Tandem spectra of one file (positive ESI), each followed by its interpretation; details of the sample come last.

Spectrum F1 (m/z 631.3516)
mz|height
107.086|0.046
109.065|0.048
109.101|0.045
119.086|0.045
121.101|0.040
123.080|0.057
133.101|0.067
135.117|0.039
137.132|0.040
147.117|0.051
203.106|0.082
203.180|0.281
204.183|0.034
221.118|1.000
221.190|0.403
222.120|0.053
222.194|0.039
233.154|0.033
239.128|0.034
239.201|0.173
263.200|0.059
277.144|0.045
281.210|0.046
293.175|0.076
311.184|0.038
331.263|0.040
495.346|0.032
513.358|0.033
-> Fragments with one fitting formula: 147.117 C11H15+, 133.101 C10H13+, 123.080 C8H11O+. Candidate ion formulas, none certain: C28H55O15+ (score 0.19, explains 96%); C32H55O10S+ (score 0.17, explains 96%). Eluted at 358 s.

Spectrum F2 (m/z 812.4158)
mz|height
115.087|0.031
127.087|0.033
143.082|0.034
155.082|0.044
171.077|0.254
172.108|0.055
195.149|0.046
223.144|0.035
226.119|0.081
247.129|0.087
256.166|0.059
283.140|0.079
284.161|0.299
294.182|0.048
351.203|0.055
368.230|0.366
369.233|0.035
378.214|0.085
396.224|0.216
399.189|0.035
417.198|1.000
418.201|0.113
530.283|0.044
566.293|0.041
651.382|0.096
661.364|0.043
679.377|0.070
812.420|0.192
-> Fragments with one fitting formula: 172.108 C7H14N3O2+, 171.077 C7H11N2O3+. Eluted at 168 s.

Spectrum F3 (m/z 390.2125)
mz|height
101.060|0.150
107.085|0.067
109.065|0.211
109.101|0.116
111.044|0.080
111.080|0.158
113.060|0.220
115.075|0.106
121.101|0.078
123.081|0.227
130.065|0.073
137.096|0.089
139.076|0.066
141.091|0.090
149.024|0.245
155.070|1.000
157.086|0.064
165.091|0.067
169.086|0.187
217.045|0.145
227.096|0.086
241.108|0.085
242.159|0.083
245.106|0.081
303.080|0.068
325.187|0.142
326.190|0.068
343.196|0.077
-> Ion C18H32NO8+, likely [M+NH4]+ of C18H28O8; structure open. Eluted at 315 s.
Peak formulas, by exact mass: 325.187 = C14H29O8+ (C4H3N lost); 241.108 = C12H17O5+ (C6H15NO3 lost); 169.086 = C9H13O3+; 165.091 = C10H13O2+; 157.086 = C8H13O3+; 155.070 = C8H11O3+; 149.024 = C8H5O3+; 141.091 = C8H13O2+; 139.076 = C8H11O2+; 137.096 = C9H13O+; 123.081 = C8H11O+; 121.101 = C9H13+; 115.075 = C6H11O2+; 113.060 = C6H9O2+; 111.080 = C7H11O+; 111.044 = C6H7O2+; 109.101 = C8H13+; 109.065 = C7H9O+; 107.085 = C8H11+; 101.060 = C5H9O2+

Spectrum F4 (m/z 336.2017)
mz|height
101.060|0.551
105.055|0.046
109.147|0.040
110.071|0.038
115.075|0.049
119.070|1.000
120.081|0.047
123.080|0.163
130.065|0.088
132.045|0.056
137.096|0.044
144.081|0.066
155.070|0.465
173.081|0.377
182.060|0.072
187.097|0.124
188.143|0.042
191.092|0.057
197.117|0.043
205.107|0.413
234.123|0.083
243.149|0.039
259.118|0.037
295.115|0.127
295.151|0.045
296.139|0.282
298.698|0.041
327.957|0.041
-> Ion C15H30NO7+, likely [M+NH4]+ of C15H26O7; structure open. Eluted at 235 s.
Peak formulas, by exact mass: 205.107 = C9H17O5+ (C6H13NO2 lost); 191.092 = C8H15O5+ (C7H15NO2 lost); 188.143 = C13H18N+ (C2H12O7 lost); 187.097 = C9H15O4+ (C6H15NO3 lost); 173.081 = C8H13O4+ (C7H17NO3 lost); 155.070 = C8H11O3+ (C7H19NO4 lost); 137.096 = C9H13O+ (C6H17NO6 lost); 123.080 = C8H11O+; 119.070 = C5H11O3+; 115.075 = C6H11O2+; 105.055 = C4H9O3+; 101.060 = C5H9O2+

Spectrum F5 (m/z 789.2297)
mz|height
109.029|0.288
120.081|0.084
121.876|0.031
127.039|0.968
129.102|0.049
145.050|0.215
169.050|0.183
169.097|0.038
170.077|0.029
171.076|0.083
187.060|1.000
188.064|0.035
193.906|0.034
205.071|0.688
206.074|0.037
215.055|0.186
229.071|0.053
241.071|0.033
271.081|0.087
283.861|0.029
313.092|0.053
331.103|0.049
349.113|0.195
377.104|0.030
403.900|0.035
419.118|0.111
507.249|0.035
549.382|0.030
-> Fragments with one fitting formula: 171.076 C7H11N2O3+, 169.050 C8H9O4+, 145.050 C6H9O4+, 127.039 C6H7O3+, 120.081 C8H10N+, 109.029 C6H5O2+. Eluted at 229 s.

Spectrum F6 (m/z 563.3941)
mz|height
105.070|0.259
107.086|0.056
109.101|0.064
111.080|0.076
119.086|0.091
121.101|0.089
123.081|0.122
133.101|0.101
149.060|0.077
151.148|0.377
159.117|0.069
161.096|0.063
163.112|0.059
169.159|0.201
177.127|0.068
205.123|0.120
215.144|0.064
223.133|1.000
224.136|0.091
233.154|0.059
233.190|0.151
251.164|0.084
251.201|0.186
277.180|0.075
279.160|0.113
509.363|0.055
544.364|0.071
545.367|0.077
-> Best ion formula, uncertain: C33H55O7+. Eluted at 363 s.
Peak formulas, by exact mass: 509.363 = C33H49O4+ (3 H2O lost); 279.160 = C16H23O4+; 277.180 = C17H25O3+; 251.201 = C16H27O2+; 251.164 = C15H23O3+; 233.190 = C16H25O+; 233.154 = C15H21O2+; 223.133 = C13H19O3+; 215.144 = C15H19O+; 205.123 = C13H17O2+; 177.127 = C12H17O+; 169.159 = C11H21O+; 163.112 = C11H15O+; 161.096 = C11H13O+; 159.117 = C12H15+; 151.148 = C11H19+; 149.060 = C9H9O2+; 133.101 = C10H13+; 123.081 = C8H11O+; 121.101 = C9H13+; 119.086 = C9H11+; 111.080 = C7H11O+; 109.101 = C8H13+; 107.086 = C8H11+; 105.070 = C8H9+

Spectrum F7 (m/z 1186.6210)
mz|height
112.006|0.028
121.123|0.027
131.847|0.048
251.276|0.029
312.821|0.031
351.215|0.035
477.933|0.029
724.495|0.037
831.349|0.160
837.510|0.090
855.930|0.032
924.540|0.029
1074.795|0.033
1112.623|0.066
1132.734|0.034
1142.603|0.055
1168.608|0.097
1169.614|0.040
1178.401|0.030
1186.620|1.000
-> Best ion formula, uncertain: C52H88N11O20+. This ion alone may not settle the call. Eluted at 376 s.
Peak formulas, by exact mass: 1186.620 = C52H88N11O20+ (precursor); 1168.608 = C52H86N11O19+ (H2O lost); 1112.623 = C50H86N11O17+ (C2H2O3 lost); 351.215 = C16H27N6O3+

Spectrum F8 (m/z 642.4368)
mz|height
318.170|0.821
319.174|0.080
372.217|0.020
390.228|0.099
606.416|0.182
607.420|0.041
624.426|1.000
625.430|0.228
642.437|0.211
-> Best ion formula, uncertain: C38H60NO7+. Eluted at 386 s.
Peak formulas, by exact mass: 642.437 = C38H60NO7+ (precursor); 624.426 = C38H58NO6+ (H2O lost); 606.416 = C38H56NO5+ (2 H2O lost); 390.228 = C22H32NO5+; 318.170 = C18H24NO4+

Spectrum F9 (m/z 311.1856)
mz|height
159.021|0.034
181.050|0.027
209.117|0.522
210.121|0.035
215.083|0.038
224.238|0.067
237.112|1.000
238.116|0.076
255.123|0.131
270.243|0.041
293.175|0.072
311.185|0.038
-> Ion C17H27O5+, likely [M+H]+ of C17H26O5; structure open. Eluted at 364 s.
Peak formulas, by exact mass: 311.185 = C17H27O5+ (precursor); 293.175 = C17H25O4+ (H2O lost); 255.123 = C13H19O5+ (C4H8 lost); 237.112 = C13H17O4+ (C4H10O lost); 209.117 = C12H17O3+ (C5H10O2 lost)

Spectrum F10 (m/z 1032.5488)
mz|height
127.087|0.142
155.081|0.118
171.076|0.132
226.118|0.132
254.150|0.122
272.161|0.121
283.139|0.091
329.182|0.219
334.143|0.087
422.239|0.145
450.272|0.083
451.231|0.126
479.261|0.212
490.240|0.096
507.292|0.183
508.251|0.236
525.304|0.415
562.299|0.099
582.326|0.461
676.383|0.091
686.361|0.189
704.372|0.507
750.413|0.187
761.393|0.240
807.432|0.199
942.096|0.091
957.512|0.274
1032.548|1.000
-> Fragments with one fitting formula: 171.076 C7H11N2O3+, 127.087 C6H11N2O+. Eluted at 152 s.

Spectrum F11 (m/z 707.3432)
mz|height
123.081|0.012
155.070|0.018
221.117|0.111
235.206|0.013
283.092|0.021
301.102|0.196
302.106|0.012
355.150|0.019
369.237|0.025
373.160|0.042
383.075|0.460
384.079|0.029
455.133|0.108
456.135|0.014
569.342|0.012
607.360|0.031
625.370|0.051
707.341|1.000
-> Candidate ion formulas, none certain: C32H55N2O13S+ (score 0.26, explains 92%). Eluted at 380 s.

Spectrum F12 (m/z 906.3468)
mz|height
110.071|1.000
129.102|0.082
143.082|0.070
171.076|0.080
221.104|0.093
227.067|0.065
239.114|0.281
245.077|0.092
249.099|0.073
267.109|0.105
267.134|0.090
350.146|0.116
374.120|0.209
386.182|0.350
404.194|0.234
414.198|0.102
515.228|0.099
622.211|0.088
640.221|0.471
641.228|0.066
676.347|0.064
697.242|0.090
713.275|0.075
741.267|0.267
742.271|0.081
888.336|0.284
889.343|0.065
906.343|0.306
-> Ion C38H52N9O17+, likely [M+H]+ of C38H51N9O17; structure open. Eluted at 135 s.
Peak formulas, by exact mass: 906.343 = C38H52N9O17+ (precursor); 888.336 = C38H50N9O16+ (H2O lost); 741.267 = C29H41N8O15+ (C9H11NO2 lost); 697.242 = C27H37N8O14+; 641.228 = C22H37N6O16+; 267.134 = C13H19N2O4+; 249.099 = C11H13N4O3+; 245.077 = C9H13N2O6+; 239.114 = C10H15N4O3+; 221.104 = C10H13N4O2+; 171.076 = C7H11N2O3+; 143.082 = C6H11N2O2+; 129.102 = C6H13N2O+; 110.071 = C5H8N3+

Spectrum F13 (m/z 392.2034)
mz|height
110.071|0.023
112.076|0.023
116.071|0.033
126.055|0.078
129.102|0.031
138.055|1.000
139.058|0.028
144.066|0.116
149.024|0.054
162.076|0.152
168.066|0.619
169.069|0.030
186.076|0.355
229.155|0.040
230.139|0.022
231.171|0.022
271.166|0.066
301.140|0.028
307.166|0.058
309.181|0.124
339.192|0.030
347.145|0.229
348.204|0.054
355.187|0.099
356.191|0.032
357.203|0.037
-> Neutral losses: C2H7N to 347.145. Fragments with one fitting formula: 168.066 C8H10NO3+, 162.076 C6H12NO4+, 144.066 C6H10NO3+, 138.055 C7H8NO2+, 126.055 C6H8NO2+. Eluted at 70 s.

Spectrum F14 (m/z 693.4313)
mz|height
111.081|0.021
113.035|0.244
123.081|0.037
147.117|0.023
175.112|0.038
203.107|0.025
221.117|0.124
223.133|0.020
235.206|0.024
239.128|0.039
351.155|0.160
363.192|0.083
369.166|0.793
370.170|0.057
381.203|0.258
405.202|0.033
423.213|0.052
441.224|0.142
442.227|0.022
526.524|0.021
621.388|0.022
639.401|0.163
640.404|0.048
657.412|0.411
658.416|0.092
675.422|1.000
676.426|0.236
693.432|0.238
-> Best ion formula, uncertain: C37H61N2O10+. Eluted at 362 s.
Peak formulas, by exact mass: 693.432 = C37H61N2O10+ (precursor); 675.422 = C37H59N2O9+ (H2O lost); 657.412 = C37H57N2O8+ (2 H2O lost); 639.401 = C37H55N2O7+ (3 H2O lost); 441.224 = C21H33N2O8+; 423.213 = C21H31N2O7+; 381.203 = C19H29N2O6+; 369.166 = C17H25N2O7+; 363.192 = C19H27N2O5+; 351.155 = C17H23N2O6+; 221.117 = C13H17O3+; 113.035 = C4H5N2O2+

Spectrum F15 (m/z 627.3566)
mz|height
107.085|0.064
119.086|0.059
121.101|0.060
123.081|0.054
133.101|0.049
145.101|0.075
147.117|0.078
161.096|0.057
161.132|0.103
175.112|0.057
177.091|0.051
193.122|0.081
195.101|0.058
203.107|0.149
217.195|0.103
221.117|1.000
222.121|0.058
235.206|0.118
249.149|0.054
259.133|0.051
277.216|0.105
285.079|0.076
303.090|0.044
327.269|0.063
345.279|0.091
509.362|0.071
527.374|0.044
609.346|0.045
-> Fragments with one fitting formula: 161.132 C12H17+, 147.117 C11H15+, 145.101 C11H13+, 123.081 C8H11O+, 121.101 C9H13+, 119.086 C9H11+, 107.085 C8H11+. Candidate ion formulas, none certain: C35H52N2O6P+ (score 0.13, explains 100%). Eluted at 380 s.

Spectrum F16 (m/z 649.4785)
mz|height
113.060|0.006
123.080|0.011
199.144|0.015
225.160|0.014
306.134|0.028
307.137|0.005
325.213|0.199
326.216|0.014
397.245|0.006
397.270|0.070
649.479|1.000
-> Fragments with one fitting formula: 123.080 C8H11O+. Candidate ion formulas, none certain: C37H65N2O7+ (score 0.37, explains 93%). Eluted at 385 s.

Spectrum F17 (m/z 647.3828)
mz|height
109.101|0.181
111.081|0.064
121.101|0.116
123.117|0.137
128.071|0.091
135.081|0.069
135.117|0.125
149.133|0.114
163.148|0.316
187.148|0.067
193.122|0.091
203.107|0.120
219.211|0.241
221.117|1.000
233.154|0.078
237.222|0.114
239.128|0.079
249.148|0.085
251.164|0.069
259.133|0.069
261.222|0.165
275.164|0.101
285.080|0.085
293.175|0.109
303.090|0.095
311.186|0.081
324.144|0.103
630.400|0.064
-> Fragments with one fitting formula: 163.148 C12H19+, 149.133 C11H17+, 135.117 C10H15+, 135.081 C9H11O+, 128.071 C6H10NO2+, 123.117 C9H15+, 121.101 C9H13+, 111.081 C7H11O+, 109.101 C8H13+. Eluted at 368 s.

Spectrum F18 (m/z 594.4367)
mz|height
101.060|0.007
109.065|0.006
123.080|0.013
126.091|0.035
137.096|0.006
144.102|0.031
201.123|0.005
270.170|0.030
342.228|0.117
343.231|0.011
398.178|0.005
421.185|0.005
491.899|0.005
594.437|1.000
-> Candidate ion formulas, none certain: C34H60NO7+ (score 0.87, explains 76%). Under C34H60NO7+: assigned ions: 342.228 C18H32NO5+, 270.170 C14H24NO4+, 144.102 C7H14NO2+, 137.096 C9H13O+, 126.091 C7H12NO+, 123.080 C8H11O+, 109.065 C7H9O+, 101.060 C5H9O2+. Eluted at 358 s.

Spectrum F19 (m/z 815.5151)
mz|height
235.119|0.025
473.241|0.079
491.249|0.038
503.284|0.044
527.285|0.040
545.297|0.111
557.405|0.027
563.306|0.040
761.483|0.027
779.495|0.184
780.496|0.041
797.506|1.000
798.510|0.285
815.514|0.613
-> Neutral losses: H2O to 797.506, 2 H2O to 779.495. Eluted at 364 s.

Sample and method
Source: Variovorax sp. YR750
Mass spectrometer: Q Exactive
Material: culture supernatant
Medium: R2A
Extract: methanol-water (1:1)
Strain: Variovorax sp. YR750
Method: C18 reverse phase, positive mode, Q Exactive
Project: Populus trees 153 microbial isolates
Keywords: Populus tree, Plant-microbiome
